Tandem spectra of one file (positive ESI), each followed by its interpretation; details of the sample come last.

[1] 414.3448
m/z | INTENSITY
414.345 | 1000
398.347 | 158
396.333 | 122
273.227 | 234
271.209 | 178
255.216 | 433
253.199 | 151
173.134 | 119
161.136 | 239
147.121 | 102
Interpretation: Losses from the precursor: H2O to 396.333. Formula: undetermined. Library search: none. RT 7.5 min.

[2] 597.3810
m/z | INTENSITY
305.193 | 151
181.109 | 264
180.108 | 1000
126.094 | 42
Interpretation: Ion formula probably C33H55O9+. The selected precursor is its M+2 isotope peak. RT 7.5 min.

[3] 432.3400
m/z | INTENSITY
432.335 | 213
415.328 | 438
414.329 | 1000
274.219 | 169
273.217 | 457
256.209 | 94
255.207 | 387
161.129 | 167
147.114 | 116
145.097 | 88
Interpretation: Losses from the precursor: H2O to 414.329. Formula: undetermined. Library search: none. RT 6.9 min.

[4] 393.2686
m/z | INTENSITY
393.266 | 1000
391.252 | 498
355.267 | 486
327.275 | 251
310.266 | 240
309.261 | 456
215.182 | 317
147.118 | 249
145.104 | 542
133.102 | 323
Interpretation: Small ions: 133.102 C10H13+. Formula: undetermined. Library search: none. RT 7.8 min.

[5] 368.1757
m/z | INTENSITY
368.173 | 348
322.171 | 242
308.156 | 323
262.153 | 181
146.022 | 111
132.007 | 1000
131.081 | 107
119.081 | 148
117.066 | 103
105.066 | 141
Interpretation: Losses from the precursor: CH2O2 to 322.171, C2H4O2 to 308.156. Small ions: 131.081 C5H11N2O2+. Candidate ion formulas, none certain: C16H26N5O3S+ (100% of fragment height). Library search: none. RT 6.7 min.

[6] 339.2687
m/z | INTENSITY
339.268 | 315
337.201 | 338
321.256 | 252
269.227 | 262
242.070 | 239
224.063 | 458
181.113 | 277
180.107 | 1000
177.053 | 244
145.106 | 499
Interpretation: Ion formula probably C24H35O+. This scan alone may not settle the call. Some main peaks are unassigned, so the spectrum may be mixed. RT 7.8 min.

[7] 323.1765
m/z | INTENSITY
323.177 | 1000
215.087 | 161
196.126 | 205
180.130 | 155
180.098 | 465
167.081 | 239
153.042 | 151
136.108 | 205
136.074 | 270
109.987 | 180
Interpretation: Formula: undetermined. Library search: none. RT 6.6 min.

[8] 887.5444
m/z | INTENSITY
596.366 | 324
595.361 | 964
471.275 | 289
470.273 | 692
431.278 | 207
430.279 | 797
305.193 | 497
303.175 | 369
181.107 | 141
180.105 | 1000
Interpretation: Formula: undetermined. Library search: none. RT 8.0 min.

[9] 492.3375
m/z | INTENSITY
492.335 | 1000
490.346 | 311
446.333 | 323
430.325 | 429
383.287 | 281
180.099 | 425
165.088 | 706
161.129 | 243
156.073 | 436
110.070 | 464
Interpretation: Losses from the precursor: CH2O2 to 446.333. Formula: undetermined. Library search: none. RT 6.9 min.

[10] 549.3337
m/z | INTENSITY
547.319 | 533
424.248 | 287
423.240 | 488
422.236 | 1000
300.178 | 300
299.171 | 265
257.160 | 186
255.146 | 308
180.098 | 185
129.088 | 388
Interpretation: Ion formula probably C32H43N4O4+. The selected precursor is its M+2 isotope peak. Confidence 0.56. RT 6.8 min.

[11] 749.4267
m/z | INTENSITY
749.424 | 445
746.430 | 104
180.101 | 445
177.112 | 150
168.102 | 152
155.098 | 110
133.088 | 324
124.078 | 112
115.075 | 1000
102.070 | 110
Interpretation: Formula: undetermined. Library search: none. RT 6.4 min.

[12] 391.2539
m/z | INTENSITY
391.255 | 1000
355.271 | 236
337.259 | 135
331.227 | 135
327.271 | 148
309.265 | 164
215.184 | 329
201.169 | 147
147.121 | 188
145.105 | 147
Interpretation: Formula: undetermined. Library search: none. RT 7.7 min.

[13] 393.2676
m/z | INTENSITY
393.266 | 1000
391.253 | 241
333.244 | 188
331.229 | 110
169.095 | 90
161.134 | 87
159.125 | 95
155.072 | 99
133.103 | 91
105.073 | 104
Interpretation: Losses from the precursor: C2H4O2 to 333.244. Formula: undetermined. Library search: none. RT 7.1 min.

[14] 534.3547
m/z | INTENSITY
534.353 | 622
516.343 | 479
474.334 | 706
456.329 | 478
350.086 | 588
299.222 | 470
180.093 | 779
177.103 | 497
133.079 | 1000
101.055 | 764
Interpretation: Losses from the precursor: H2O to 516.343, C2H4O2 to 474.334. Formula: undetermined. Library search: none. RT 6.2 min.

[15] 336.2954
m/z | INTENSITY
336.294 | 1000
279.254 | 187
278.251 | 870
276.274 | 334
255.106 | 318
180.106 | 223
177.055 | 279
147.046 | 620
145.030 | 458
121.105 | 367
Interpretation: Losses from the precursor: C2H4O2 to 276.274. Formula: undetermined. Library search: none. RT 7.8 min.

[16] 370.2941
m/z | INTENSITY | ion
252.231 | 347 | C16H30NO+
234.221 | 1000 | C16H28N+
217.194 | 150 | 
177.049 | 171 | 
147.116 | 204 | C11H15+
133.101 | 257 | C10H13+
132.011 | 268 | 
119.085 | 210 | C9H11+
107.085 | 283 | C8H11+
105.068 | 250 | 
Interpretation: Ion formula probably C21H40NO4+. Confidence 0.88. RT 7.0 min.

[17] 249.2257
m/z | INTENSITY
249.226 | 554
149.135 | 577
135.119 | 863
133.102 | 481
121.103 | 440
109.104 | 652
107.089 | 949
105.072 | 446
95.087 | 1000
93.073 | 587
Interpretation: Formula: undetermined. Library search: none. RT 8.0 min.

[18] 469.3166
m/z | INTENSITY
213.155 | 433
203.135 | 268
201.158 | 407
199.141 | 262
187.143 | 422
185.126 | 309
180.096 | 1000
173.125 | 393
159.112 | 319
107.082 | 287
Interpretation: Formula: undetermined. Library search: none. RT 6.6 min.

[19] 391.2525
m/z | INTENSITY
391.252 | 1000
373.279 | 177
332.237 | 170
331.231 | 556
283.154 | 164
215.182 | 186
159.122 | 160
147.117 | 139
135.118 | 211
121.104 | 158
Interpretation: Losses from the precursor: C2H4O2 to 331.231. Small ions: 147.117 C11H15+. Formula: undetermined. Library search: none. RT 7.1 min.

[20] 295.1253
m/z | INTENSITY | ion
187.070 | 127 | C7H11N2O4+
173.056 | 212 | C6H9N2O4+
171.076 | 108 | C7H11N2O3+
149.055 | 313 | C4H9N2O4+
147.076 | 259 | C5H11N2O3+
145.062 | 96 | C5H9N2O3+
122.064 | 102 | 
121.062 | 920 | C3H9N2O3+
107.047 | 1000 | 
103.052 | 196 | 
Interpretation: Ion formula probably C14H19N2O5+. Confidence 0.65. RT 6.7 min.

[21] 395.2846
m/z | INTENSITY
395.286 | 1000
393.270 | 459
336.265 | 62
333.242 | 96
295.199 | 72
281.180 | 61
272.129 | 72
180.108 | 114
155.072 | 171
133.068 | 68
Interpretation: Formula: undetermined. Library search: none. RT 7.3 min.

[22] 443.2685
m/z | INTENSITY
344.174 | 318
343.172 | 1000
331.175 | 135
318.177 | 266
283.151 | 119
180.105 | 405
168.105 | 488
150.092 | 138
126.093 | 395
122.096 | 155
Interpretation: Small ions: 150.092 C9H12NO+, 122.096 C8H12N+. Formula: undetermined. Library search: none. RT 6.3 min.

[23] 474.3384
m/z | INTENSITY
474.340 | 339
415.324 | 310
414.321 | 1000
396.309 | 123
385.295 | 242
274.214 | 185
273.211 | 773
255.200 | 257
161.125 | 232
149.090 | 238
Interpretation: Formula: undetermined. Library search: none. RT 6.7 min.

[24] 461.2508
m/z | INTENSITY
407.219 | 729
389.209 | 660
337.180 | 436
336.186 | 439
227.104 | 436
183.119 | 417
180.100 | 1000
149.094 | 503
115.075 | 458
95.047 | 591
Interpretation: Ion formula probably C26H37O7+. This scan alone may not settle the call. Some main peaks are unassigned, so the spectrum may be mixed. RT 6.4 min.

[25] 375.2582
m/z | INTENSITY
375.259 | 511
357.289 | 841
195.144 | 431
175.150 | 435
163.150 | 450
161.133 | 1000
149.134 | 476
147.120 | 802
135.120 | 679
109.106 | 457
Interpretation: Small ions: 161.133 C12H17+. Formula: undetermined. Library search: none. RT 8.2 min.

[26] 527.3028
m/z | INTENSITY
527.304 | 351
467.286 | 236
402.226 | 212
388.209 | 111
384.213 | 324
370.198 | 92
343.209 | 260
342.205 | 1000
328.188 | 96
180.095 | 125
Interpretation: Formula: undetermined. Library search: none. RT 6.7 min.

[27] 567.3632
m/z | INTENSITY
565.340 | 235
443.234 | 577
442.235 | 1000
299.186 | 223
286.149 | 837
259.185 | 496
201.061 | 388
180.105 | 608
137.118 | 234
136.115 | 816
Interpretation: Formula: undetermined. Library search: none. RT 7.6 min.

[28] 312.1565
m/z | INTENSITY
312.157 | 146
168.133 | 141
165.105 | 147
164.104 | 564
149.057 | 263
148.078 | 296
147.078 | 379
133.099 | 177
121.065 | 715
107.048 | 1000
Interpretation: Formula: undetermined. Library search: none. RT 6.3 min.

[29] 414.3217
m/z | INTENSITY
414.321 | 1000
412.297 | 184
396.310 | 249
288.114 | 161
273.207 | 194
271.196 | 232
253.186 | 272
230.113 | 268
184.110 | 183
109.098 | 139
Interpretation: Ion formula probably C23H44NO5+. RT 6.7 min.

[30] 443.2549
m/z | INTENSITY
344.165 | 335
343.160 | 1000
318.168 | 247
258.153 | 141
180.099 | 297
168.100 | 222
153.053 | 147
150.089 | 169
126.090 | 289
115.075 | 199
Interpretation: Formula: undetermined. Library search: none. RT 6.3 min.

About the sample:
The study covers: Homo sapiens, Rattus norvegicus
Mass spectrometer: maXis
Preparation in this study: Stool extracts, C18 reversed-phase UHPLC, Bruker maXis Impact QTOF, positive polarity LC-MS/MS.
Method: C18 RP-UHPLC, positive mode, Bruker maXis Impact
Material: stool
Data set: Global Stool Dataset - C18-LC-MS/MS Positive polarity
